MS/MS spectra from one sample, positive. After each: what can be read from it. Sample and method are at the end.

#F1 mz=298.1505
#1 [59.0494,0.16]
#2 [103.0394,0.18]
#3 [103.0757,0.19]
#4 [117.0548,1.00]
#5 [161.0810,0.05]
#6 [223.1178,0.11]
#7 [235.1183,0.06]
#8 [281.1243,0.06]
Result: Tentatively COC(=O)COCCOCCOCCOCC(=O)O (C11H20O8, [M+NH4]+). Class: Carboxylic acids and derivatives. Estimated probability 0.56. Retention time: 3.2 min.
Possible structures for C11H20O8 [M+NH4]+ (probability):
COC(=O)COCCOCCOCCOCC(=O)O 0.56
none of these 0.44
Peaks:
59.0494 C3H7O+
103.0394 C4H7O3+
103.0757 C5H11O2+
117.0548 C5H9O3+
161.0810 C7H13O4+
223.1178 C9H19O6+ loss of C2H5NO2
235.1183 C10H19O6+ loss of CH5NO2
281.1243 C11H21O8+ loss of NH3

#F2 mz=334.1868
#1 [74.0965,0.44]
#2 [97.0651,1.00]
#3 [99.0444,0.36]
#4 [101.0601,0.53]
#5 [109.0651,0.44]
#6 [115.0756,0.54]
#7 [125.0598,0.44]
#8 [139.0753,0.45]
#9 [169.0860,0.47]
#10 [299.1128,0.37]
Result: Tentative composition C15H28NO7+. A better scan would help confirm this. Estimated probability 0.67. Retention time: 3.7 min.
Peaks:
97.0651 C6H9O+
99.0444 C5H7O2+
101.0601 C5H9O2+
109.0651 C7H9O+
115.0756 C6H11O2+
125.0598 C7H9O2+
139.0753 C8H11O2+
169.0860 C9H13O3+

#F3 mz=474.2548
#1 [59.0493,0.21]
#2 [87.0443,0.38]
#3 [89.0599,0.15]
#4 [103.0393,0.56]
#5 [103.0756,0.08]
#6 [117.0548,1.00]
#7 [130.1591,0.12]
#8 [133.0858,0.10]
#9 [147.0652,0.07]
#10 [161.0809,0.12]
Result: Tentatively COC(=O)COCCOCCOCCOCCOCCOCCOCCOCC(=O)O or a related isomer (C19H36O12, [M+NH4]+). A better scan would help confirm this. Estimated probability 0.50. Retention time: 3.8 min.
Possible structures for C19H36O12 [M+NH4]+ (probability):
COC(=O)COCCOCCOCCOCCOCCOCCOCCOCC(=O)O 0.19
none of these 0.81
Peaks:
59.0493 C3H7O+
87.0443 C4H7O2+
89.0599 C4H9O2+
103.0393 C4H7O3+
103.0756 C5H11O2+
117.0548 C5H9O3+
133.0858 C6H13O3+
147.0652 C6H11O4+
161.0809 C7H13O4+

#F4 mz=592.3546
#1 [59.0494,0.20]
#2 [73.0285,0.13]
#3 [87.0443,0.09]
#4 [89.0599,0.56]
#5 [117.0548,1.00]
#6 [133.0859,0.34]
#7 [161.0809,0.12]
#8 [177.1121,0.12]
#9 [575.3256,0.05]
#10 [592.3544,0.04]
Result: [M+NH4]+ of C25H50O14, probably COC(=O)COCCOCCOCCOCCOCCOCCOCCOCCOCCOCCOCCO. Class: Carboxylic acids and derivatives. Estimated probability 0.73. Retention time: 4.0 min.
Possible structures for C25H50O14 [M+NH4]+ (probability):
COC(=O)COCCOCCOCCOCCOCCOCCOCCOCCOCCOCCOCCO 0.73
none of these 0.27
Peaks:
59.0494 C3H7O+
73.0285 C3H5O2+
87.0443 C4H7O2+
89.0599 C4H9O2+
117.0548 C5H9O3+
133.0859 C6H13O3+
161.0809 C7H13O4+
177.1121 C8H17O4+
575.3256 C25H51O14+ loss of NH3
592.3544 precursor

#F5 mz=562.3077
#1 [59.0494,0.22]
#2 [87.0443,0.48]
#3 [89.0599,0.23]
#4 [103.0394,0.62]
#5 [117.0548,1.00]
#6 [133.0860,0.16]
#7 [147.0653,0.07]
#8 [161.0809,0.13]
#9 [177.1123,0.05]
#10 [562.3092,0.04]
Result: Tentatively COC(=O)COCCOCCOCCOCCOCCOCCOCCOCCOCCOCC(=O)O (C23H44O14, [M+NH4]+). Class: Carboxylic acids and derivatives. Estimated probability 0.62. Retention time: 4.0 min.
Possible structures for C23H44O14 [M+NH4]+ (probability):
COC(=O)COCCOCCOCCOCCOCCOCCOCCOCCOCCOCC(=O)O 0.62
none of these 0.38
Peaks:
59.0494 C3H7O+
87.0443 C4H7O2+
89.0599 C4H9O2+
103.0394 C4H7O3+
117.0548 C5H9O3+
133.0860 C6H13O3+
147.0653 C6H11O4+
161.0809 C7H13O4+
177.1123 C8H17O4+
562.3092 precursor

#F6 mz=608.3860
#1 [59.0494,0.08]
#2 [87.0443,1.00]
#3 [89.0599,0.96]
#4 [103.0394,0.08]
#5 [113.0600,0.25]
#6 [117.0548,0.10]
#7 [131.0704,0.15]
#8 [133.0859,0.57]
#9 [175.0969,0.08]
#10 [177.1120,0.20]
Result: [M+NH4]+ of C26H54O14, probably HO-PEG13-OH, OCCOCCOCCOCCOCCOCCOCCOCCOCCOCCOCCOCCOCCO. Class: Organooxygen compounds. Estimated probability 0.78. Retention time: 4.0 min.
Possible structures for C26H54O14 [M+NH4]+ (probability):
HO-PEG13-OH, OCCOCCOCCOCCOCCOCCOCCOCCOCCOCCOCCOCCOCCO 0.78
none of these 0.22
Peaks:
59.0494 C3H7O+
87.0443 C4H7O2+
89.0599 C4H9O2+
103.0394 C4H7O3+
113.0600 C6H9O2+
117.0548 C5H9O3+
131.0704 C6H11O3+
133.0859 C6H13O3+
175.0969 C8H15O4+
177.1120 C8H17O4+

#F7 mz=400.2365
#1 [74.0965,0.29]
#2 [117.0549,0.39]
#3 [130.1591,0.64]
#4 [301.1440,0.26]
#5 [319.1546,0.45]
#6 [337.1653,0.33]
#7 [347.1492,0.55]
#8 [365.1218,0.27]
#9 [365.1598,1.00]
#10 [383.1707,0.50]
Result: Fragments with one fitting formula: 130.1591 C8H20N+, 117.0549 C5H9O3+, 74.0965 C4H12N+. Formula: undetermined. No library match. Retention time: 4.3 min.

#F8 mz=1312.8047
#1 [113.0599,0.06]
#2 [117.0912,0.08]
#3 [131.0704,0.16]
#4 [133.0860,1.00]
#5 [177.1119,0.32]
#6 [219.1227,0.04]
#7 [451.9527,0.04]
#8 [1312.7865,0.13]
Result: C58H122NO30+; most likely C58H118O30 as [M+NH4]+. No structure assigned. Estimated probability 0.79. Retention time: 4.3 min.
Possible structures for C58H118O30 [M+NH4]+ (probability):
OCCOCCOCCOCCOCCOCCOCCOCCOCCOCCOCCOCCOCCOCCOCCOCCOCCOCCOCCOCCOCCOCCOCCOCCOCCOCCOCCOCCOCCO 0.46
none of these 0.54
Peaks:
113.0599 C6H9O2+
117.0912 C6H13O2+
131.0704 C6H11O3+
133.0860 C6H13O3+
177.1119 C8H17O4+
219.1227 C10H19O5+

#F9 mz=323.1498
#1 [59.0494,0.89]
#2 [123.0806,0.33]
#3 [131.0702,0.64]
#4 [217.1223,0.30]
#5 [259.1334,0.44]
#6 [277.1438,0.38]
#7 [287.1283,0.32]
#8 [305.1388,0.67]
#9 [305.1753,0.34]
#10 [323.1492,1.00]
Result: C17H23O6+; most likely C17H22O6 as [M+H]+. No structure assigned. Estimated probability 0.83. Retention time: 4.4 min.
Peaks:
59.0494 C3H7O+
123.0806 C8H11O+
131.0702 C6H11O3+
217.1223 C14H17O2+
259.1334 C16H19O3+ loss of CH2O2 + H2O
277.1438 C16H21O4+ loss of CH2O2
287.1283 C17H19O4+ loss of 2 H2O
305.1388 C17H21O5+ loss of H2O
323.1492 precursor

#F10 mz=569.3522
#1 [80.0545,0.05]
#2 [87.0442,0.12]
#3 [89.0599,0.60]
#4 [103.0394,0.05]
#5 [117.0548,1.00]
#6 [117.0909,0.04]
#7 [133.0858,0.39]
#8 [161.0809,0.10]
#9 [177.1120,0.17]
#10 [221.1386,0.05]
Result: Fragments with one fitting formula: 117.0548 C5H9O3+, 89.0599 C4H9O2+, 87.0442 C4H7O2+. Often a marker: 89.0599 (polyethylene glycol unit); isomers are possible. Formula: undetermined. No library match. Retention time: 4.5 min.

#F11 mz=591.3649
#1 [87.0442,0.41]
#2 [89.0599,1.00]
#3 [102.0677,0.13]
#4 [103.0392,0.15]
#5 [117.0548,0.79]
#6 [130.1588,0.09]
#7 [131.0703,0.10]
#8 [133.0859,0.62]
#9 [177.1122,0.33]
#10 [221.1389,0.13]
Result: Fragments with one fitting formula: 130.1588 C8H20N+, 117.0548 C5H9O3+, 103.0392 C4H7O3+, 89.0599 C4H9O2+, 87.0442 C4H7O2+. Often a marker: 89.0599 (polyethylene glycol unit); isomers are possible. Formula candidates: C32H51N2O8+ (97% of fragment height). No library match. Retention time: 4.5 min.

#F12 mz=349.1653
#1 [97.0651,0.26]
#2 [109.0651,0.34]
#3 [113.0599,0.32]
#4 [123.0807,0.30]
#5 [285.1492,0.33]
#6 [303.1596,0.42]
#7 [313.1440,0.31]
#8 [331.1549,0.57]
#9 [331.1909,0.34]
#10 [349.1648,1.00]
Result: C19H25O6+; most likely C19H24O6 as [M+H]+. No structure assigned. Estimated probability 0.82. Retention time: 4.7 min.
Peaks:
97.0651 C6H9O+
109.0651 C7H9O+
113.0599 C6H9O2+
123.0807 C8H11O+
285.1492 C18H21O3+ loss of CH2O2 + H2O
303.1596 C18H23O4+ loss of CH2O2
313.1440 C19H21O4+ loss of 2 H2O
331.1549 C19H23O5+ loss of H2O
349.1648 precursor

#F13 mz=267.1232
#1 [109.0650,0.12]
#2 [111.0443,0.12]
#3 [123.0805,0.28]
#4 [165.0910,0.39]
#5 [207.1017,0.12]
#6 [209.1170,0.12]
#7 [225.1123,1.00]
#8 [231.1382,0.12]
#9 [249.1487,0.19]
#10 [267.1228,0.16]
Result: C14H19O5+; most likely C14H18O5 as [M+H]+. No structure assigned. Estimated probability 0.85. Retention time: 4.9 min.
Peaks:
109.0650 C7H9O+
111.0443 C6H7O2+
123.0805 C8H11O+
165.0910 C10H13O2+
207.1017 C12H15O3+ loss of C2H4O2
209.1170 C12H17O3+ loss of C2H2O2
225.1123 C12H17O4+ loss of C2H2O
267.1228 precursor

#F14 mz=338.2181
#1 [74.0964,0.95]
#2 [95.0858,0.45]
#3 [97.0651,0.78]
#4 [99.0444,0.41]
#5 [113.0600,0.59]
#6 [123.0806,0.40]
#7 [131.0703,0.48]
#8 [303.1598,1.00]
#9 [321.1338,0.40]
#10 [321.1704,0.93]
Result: Ion formula C15H32NO7+; adduct and structure open. A better scan would help confirm this. Estimated probability 0.93. Retention time: 5.1 min.
Peaks:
95.0858 C7H11+
97.0651 C6H9O+
99.0444 C5H7O2+
113.0600 C6H9O2+
123.0806 C8H11O+
131.0703 C6H11O3+

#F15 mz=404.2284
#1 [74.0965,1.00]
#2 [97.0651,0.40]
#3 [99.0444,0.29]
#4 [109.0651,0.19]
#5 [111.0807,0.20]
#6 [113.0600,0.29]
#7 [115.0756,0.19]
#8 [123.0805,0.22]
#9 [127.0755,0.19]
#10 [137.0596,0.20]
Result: Tentative composition C19H34NO8+. Estimated probability 0.76. Retention time: 5.5 min.
Peaks:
97.0651 C6H9O+
99.0444 C5H7O2+
109.0651 C7H9O+
111.0807 C7H11O+
113.0600 C6H9O2+
115.0756 C6H11O2+
123.0805 C8H11O+
127.0755 C7H11O2+
137.0596 C8H9O2+

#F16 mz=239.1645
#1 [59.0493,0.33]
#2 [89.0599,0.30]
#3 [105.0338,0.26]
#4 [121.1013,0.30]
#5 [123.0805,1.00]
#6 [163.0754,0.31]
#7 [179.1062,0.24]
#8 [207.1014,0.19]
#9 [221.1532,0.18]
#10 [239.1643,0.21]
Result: C14H23O3+; most likely C14H22O3 as [M+H]+. No structure assigned. Estimated probability 0.87. Retention time: 5.5 min.
Peaks:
59.0493 C3H7O+
105.0338 C7H5O+
121.1013 C9H13+
123.0805 C8H11O+
179.1062 C11H15O2+ loss of C3H8O
221.1532 C14H21O2+ loss of H2O
239.1643 precursor

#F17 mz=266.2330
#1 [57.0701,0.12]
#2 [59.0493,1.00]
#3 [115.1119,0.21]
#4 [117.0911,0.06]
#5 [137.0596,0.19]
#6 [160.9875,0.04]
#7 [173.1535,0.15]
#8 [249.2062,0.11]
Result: Tentatively Tri(propylene glycol) butyl ether, CCCCOCC(C)OCC(C)OCC(C)O or a related isomer (C13H28O4, [M+NH4]+). Estimated probability 0.55. Retention time: 6.0 min.
Possible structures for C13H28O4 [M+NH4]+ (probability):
Tri(propylene glycol) butyl ether, CCCCOCC(C)OCC(C)OCC(C)O 0.37
3-[3-(3-butoxypropoxy)propoxy]propan-1-ol, CCCCOCCCOCCCOCCCO 0.14
none of these 0.49
Peaks:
57.0701 C4H9+
59.0493 C3H7O+
115.1119 C7H15O+
117.0911 C6H13O2+
173.1535 C10H21O2+ loss of C3H11NO2
249.2062 C13H29O4+ loss of NH3

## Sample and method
Study organism: Cyanobacteria
MS platform: Q Exactive
Study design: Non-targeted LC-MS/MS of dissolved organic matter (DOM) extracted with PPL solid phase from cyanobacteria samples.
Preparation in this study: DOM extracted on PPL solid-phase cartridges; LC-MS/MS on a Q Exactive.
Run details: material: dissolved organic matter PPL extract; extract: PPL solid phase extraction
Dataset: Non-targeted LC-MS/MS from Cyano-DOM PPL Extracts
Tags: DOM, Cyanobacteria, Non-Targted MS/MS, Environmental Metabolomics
